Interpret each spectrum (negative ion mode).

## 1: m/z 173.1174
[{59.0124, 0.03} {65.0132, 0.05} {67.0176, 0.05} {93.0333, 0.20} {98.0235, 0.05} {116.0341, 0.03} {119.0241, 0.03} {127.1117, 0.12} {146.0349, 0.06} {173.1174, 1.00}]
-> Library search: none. Formula: undetermined. Precursor loses CH2O2 to 127.1117. CE 27.5.

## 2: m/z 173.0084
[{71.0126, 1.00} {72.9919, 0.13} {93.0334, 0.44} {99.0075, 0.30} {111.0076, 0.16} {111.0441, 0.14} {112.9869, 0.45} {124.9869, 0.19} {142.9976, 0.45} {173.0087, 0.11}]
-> The ion is C6H5O6-. CE 27.5.

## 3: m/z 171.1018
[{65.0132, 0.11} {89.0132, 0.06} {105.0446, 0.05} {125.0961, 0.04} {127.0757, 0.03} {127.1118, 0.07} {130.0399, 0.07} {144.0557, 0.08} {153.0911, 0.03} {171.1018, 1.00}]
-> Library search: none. Formula: undetermined. Precursor loses H2O to 153.0911, CO2 to 127.1118, CH2O2 to 125.0961. CE 27.5.

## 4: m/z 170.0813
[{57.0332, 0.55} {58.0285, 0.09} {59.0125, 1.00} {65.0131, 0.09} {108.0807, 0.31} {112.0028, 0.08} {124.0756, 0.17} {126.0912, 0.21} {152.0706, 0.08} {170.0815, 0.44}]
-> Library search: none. Formula: undetermined. Precursor loses CO2 to 126.0912, CH2O2 to 124.0756. CE 27.5.

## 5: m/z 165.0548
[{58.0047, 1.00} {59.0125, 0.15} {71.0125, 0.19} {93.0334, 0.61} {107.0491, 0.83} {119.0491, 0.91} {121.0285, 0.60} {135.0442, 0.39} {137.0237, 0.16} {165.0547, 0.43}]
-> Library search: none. Formula: undetermined. Precursor loses C2H4 to 137.0237, CH2O to 135.0442, CH2O2 to 119.0491. CE 27.5.

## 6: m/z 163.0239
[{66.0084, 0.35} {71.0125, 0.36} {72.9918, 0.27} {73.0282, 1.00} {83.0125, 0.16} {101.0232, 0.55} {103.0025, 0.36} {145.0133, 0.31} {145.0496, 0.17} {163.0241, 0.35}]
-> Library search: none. Formula: undetermined. Precursor loses H2O to 145.0133, C2H4O2 to 103.0025. CE 27.5.

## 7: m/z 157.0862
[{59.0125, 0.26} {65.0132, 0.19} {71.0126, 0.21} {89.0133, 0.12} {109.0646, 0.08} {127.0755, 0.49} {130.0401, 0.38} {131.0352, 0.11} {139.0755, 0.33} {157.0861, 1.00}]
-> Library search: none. Formula: undetermined. Precursor loses H2O to 139.0755, CH2O to 127.0755. CE 27.5.

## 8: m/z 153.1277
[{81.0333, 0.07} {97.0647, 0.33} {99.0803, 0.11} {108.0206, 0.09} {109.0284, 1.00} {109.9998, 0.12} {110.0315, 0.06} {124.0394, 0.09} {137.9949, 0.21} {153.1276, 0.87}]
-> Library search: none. Formula: undetermined. Precursor loses C4H8 to 97.0647. CE 27.5.

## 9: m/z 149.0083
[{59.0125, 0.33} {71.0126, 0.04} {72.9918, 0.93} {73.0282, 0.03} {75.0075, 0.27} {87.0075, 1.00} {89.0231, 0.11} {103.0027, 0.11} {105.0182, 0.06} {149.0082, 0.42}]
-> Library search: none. Formula: undetermined. Precursor loses CH2O2 to 103.0027, C2H2O3 to 75.0075. CE 27.5.

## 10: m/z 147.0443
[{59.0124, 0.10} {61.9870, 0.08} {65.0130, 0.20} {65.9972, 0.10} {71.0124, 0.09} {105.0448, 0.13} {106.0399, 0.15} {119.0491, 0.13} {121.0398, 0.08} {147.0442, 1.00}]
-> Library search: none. Formula: undetermined. Precursor loses CO to 119.0491. CE 27.5.

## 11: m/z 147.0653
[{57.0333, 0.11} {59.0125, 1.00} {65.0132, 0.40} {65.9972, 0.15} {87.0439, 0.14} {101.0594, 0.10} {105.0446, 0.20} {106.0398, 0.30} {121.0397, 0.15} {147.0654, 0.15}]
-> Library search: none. Formula: undetermined. Precursor loses CH2O2 to 101.0594, C2H4O2 to 87.0439. CE 27.5.

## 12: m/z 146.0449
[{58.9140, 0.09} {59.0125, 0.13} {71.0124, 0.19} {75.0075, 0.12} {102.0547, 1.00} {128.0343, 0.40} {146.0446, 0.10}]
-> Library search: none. Formula: undetermined. Precursor loses H2O to 128.0343, CO2 to 102.0547, C2H5NO2 to 71.0124. CE 27.5.

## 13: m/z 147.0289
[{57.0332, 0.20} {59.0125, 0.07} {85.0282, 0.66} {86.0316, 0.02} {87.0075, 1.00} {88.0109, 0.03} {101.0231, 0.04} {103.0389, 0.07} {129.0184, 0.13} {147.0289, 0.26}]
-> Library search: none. Formula: undetermined. Precursor loses H2O to 129.0184, C2H4O2 to 87.0075. CE 27.5.

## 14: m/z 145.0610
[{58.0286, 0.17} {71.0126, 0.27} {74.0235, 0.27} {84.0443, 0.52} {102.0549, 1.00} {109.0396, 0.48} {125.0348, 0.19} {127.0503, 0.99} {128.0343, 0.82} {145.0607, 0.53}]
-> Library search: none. Formula: undetermined. Precursor loses NH3 to 128.0343, H2O to 127.0503, 2 H2O to 109.0396, HNCO to 102.0549. CE 27.5.

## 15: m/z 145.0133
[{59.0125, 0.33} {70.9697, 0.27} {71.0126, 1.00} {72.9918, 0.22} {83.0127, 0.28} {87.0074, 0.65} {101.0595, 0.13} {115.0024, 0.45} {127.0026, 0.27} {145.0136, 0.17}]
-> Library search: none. Formula: undetermined. Precursor loses H2O to 127.0026, CH2O to 115.0024, C2H2O3 to 71.0126, C3H2O3 to 59.0125. CE 27.5.

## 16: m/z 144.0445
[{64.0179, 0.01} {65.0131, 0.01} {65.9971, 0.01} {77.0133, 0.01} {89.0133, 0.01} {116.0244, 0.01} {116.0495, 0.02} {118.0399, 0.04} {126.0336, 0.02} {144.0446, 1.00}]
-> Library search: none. Formula: undetermined. Precursor loses H2O to 126.0336, CO to 116.0495, C6H6 to 65.9971. CE 27.5.

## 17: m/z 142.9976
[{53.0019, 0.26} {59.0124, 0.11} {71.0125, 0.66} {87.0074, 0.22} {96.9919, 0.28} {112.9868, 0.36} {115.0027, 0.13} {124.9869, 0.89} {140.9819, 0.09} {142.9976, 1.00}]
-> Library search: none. Formula: undetermined. Precursor loses H2O to 124.9869, CO to 115.0027, CH2O to 112.9868, CH2O2 to 96.9919. CE 27.5.

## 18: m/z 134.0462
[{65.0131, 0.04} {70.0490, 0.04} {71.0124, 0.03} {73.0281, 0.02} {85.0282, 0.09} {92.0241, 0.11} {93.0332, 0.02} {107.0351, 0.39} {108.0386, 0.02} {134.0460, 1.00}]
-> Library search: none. Formula: undetermined. Precursor loses HCN to 107.0351. By mass alone: 107.0351 C3H7O4-. CE 27.5.

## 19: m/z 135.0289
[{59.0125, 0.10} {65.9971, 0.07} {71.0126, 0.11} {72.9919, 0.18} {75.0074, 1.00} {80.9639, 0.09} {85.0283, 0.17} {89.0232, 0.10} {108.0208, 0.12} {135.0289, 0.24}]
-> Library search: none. Formula: undetermined. Precursor loses C2H4O2 to 75.0074, CH2O2 + H2O to 71.0126. CE 27.5.

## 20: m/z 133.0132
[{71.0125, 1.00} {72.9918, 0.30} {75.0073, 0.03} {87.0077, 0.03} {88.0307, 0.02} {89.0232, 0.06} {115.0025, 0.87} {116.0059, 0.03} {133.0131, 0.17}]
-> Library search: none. Formula: undetermined. Precursor loses H2O to 115.0025, C2H4O2 to 72.9918. CE 27.5.

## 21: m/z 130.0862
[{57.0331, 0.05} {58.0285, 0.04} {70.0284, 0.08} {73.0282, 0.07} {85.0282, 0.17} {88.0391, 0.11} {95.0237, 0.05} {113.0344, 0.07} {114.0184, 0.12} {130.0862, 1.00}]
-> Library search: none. Formula: undetermined. Precursor loses C3H6 to 88.0391, C2H7N to 85.0282. CE 27.5.

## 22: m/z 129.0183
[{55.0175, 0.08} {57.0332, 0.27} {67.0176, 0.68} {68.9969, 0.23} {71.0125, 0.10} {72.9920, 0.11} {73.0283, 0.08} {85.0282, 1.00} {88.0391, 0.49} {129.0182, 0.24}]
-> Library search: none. Formula: undetermined. Precursor loses CO2 to 85.0282, C2H4O2 to 68.9969. CE 27.5.

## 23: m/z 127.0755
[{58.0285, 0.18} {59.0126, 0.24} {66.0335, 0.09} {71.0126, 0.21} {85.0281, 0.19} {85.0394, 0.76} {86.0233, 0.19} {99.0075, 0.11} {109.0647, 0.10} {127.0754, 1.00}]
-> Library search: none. Formula: undetermined. Precursor loses H2O to 109.0647, C3H6 to 85.0281, C4H8 to 71.0126, C5H8 to 59.0126. CE 27.5.

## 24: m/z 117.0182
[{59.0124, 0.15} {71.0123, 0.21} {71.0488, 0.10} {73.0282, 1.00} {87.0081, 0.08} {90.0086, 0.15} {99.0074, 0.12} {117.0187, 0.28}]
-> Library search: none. Formula: undetermined. Precursor loses H2O to 99.0074, HCN to 90.0086, CO2 to 73.0282, CH2O2 to 71.0123. CE 27.5.

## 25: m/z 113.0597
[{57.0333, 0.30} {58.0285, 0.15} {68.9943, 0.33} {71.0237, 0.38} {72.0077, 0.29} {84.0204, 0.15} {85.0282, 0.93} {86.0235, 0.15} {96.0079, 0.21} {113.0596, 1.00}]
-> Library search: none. Formula: undetermined. Precursor loses C2H4 to 85.0282. CE 27.5.

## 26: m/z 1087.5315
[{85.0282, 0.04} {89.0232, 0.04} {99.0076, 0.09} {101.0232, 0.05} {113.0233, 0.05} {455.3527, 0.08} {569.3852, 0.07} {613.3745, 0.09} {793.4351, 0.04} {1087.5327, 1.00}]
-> The ion is C53H83O23-. CE 27.5.

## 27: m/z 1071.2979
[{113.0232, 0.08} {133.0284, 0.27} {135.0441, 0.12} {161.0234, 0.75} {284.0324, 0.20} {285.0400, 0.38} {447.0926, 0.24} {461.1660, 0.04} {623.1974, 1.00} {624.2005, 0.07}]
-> Best ion formula, uncertain: C50H55O26-. CE 27.5.

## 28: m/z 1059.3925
[{207.1383, 0.03} {209.1178, 0.05} {225.1493, 0.05}[C13H21O3-] {227.1284, 0.31} {269.1393, 0.09}[C14H21O5-] {287.1499, 1.00}[C14H23O6-] {288.1535, 0.03} {449.2027, 0.43}[C20H33O11-]]
-> Best ion formula, uncertain: C48H67O26-. CE 27.5.

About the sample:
Study organism: Taraxacum mongolicum
MS platform: Q Exactive
Dataset: Reference metabolome of Taraxacum mongolicum, several tissues, redundant spectra removed
